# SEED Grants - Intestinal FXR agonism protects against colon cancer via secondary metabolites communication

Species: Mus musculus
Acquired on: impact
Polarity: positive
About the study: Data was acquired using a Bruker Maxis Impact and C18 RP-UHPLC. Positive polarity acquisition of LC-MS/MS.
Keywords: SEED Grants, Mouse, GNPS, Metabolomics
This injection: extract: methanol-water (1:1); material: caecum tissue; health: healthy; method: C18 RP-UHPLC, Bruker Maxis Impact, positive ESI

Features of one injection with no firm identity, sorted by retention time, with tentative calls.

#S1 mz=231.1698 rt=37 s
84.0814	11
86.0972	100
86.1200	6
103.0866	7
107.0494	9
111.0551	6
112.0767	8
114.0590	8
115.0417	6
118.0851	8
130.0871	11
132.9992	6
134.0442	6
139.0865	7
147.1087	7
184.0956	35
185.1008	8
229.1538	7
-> Peaks explained: 86.0972 C5H12N+, 84.0814 C5H10N+. C11H23N2O3+; most likely C11H22N2O3 as [M+H]+. No structure assigned. Likely class: Carboxylic acids and derivatives. (p = 0.79)

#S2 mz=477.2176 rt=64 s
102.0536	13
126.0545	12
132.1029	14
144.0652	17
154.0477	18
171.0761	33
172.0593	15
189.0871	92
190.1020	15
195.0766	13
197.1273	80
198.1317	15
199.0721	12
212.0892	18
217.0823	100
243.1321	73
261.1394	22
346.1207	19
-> C19H33N4O10+; most likely C19H32N4O10 as [M+H]+. No structure assigned. This scan alone may not settle the call. (p = 0.87)

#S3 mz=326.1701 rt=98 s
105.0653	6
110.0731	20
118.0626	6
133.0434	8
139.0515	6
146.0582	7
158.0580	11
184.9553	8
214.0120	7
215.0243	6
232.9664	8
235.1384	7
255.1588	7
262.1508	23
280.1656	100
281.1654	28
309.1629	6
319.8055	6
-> Precursor loses CH2O2 to 280.1656. C15H24N3O5+; most likely C15H23N3O5 as [M+H]+. No structure assigned. Likely class: Carboxylic acids and derivatives. This scan alone may not settle the call. (p = 0.76).
Structure candidates for C15H23N3O5 [M+H]+, most likely first: O=C(O)CCCCCCCC(=O)NC(Cc1cnc[nH]1)C(=O)O (in silico) (14%); other (86%)

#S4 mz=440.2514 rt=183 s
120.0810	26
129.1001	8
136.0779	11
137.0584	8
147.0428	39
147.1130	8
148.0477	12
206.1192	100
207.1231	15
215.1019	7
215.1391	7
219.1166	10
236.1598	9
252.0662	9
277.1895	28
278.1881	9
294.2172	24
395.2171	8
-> Fragments: 277.1895 C16H25N2O2+, 206.1192 C12H16NO2+, 147.0428 C9H7O2+, 120.0810 C8H10N+. C25H34N3O4+; most likely C25H33N3O4 as [M+H]+. No structure assigned. (p = 0.76).
Structure candidates for C25H33N3O4 [M+H]+, most likely first: O=C(C=Cc1ccc(O)cc1)NCCCCNCCCNC(=O)CCc1ccc(O)cc1 (in silico) (20%); other (80%)

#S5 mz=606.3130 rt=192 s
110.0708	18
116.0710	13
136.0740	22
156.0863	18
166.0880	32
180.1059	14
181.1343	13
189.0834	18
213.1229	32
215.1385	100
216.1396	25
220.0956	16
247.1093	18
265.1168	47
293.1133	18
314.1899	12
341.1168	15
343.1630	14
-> Small ions: 116.0710 C5H10NO2+. Formula: undetermined. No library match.

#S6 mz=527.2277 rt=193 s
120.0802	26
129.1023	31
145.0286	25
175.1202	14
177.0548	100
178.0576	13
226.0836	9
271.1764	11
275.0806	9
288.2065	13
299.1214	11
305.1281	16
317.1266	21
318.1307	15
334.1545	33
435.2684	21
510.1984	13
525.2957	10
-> Precursor loses NH3 to 510.1984. Main product ions: 177.0548 C10H9O3+, 129.1023 C6H13N2O+. Tentative composition C30H31N4O5+. (p = 0.52)

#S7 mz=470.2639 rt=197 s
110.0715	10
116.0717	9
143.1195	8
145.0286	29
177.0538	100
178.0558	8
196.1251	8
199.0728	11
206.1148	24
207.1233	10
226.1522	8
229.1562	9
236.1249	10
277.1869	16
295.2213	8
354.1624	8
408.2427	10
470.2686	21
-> Tentative composition C26H36N3O5+. (p = 0.54)

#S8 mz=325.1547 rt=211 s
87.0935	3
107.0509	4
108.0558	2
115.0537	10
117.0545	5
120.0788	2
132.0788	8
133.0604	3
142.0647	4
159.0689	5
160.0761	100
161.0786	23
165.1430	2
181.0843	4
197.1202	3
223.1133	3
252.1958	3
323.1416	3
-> Fragments: 160.0761 C10H10NO+, 132.0788 C9H10N+, 115.0537 C9H7+. Tentatively O=C(CCc1ccc(O)cc1)NCCc1c[nH]c2ccc(O)cc12 (C19H20N2O3, [M+H]+). Likely class: Indoles and derivatives. (p = 0.70).
Structure candidates for C19H20N2O3 [M+H]+, most likely first: O=C(CCc1ccc(O)cc1)NCCc1c[nH]c2ccc(O)cc12 (70%); other (30%)

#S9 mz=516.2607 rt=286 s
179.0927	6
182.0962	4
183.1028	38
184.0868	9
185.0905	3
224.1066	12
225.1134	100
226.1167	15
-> Formula candidates: C29H39KN3O3+, score 0.70. If right, neutral C29H39N3O3, [M+K]+. If C29H39KN3O3+: peaks explained: 184.0868 C11H10N3+, 183.1028 C10H15O3+, 182.0962 C13H12N+, 179.0927 C8H16KN2+. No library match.

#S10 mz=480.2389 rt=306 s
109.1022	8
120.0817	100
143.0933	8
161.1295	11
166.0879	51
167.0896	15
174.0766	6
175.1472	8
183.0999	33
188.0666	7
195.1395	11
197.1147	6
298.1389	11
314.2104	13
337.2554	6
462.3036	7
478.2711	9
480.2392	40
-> Small ions: 109.1022 C8H13+. Formula candidates: C28H34NO6+, score 0.20. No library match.

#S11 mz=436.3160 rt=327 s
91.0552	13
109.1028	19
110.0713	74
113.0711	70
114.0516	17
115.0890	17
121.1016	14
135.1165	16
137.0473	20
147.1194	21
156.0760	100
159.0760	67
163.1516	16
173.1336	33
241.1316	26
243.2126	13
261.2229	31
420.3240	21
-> Assigned ions: 261.2229 C18H29O+, 173.1336 C13H17+, 159.0760 C6H11N2O3+, 156.0760 C6H10N3O2+, 113.0711 C5H9N2O+, 110.0713 C5H8N3+. C24H42N3O4+; most likely C24H41N3O4 as [M+H]+. No structure assigned. Likely class: Carboxylic acids and derivatives. (p = 0.90)

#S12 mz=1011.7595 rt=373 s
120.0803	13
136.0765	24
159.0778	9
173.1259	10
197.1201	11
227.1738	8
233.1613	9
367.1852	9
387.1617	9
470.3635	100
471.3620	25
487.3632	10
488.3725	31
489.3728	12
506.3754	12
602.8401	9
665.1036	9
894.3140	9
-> Main product ions: 488.3725 C30H50NO4+, 470.3635 C30H48NO3+, 136.0765 C8H10NO+, 120.0803 C8H10N+. Tentative composition C60H103N2O10+. (p = 0.77)

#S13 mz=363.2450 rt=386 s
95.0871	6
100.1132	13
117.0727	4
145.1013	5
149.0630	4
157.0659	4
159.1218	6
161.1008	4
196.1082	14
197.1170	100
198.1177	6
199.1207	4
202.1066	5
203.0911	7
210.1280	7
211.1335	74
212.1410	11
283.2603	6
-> Small ions: 100.1132 C6H14N+, 95.0871 C7H11+. Formula: undetermined. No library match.

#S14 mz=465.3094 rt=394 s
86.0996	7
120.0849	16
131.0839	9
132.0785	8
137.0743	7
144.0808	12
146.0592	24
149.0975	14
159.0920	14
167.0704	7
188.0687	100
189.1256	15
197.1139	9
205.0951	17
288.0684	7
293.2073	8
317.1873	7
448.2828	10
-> Assigned ions: 205.0951 C11H13N2O2+, 189.1256 C13H17O+, 188.0687 C11H10NO2+, 159.0920 C10H11N2+, 149.0975 C10H13O+, 146.0592 C9H8NO+. C29H41N2O3+; most likely C29H40N2O3 as [M+H]+. No structure assigned. Likely class: Carboxylic acids and derivatives. (p = 0.79)

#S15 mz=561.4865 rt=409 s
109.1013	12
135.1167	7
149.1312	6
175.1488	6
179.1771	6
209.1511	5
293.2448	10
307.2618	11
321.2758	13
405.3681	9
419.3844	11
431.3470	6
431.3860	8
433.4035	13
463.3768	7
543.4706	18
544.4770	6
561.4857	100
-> Main product ions: 543.4706 C36H63O3+, 433.4035 C29H53O2+, 321.2758 C21H37O2+, 109.1013 C8H13+. Tentative composition C36H65O4+. (p = 0.67)

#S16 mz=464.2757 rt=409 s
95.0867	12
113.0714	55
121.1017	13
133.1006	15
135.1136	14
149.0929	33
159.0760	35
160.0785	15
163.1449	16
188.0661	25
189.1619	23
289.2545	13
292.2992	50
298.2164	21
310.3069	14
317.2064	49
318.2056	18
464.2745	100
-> C27H39NNaO4+; most likely C27H39NO4 as [M+Na]+. No structure assigned. Likely class: Carboxylic acids and derivatives. Another ion of the same compound would help confirm this. (p = 0.92)

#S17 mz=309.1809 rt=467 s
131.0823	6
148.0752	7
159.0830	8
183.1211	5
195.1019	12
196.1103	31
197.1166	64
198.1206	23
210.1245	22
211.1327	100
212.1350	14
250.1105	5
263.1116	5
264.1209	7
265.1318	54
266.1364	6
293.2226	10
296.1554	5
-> Formula candidates: C16H25N2O4+, score 0.35. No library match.

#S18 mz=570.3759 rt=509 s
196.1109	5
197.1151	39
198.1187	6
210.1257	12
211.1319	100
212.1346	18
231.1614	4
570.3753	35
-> Formula candidates: C27H57NO9P+, score 0.38. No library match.

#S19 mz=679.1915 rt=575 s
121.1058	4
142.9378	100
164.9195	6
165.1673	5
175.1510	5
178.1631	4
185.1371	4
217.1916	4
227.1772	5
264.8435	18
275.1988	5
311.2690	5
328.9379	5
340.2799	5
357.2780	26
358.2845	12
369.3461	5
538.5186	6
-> Formula: undetermined. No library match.
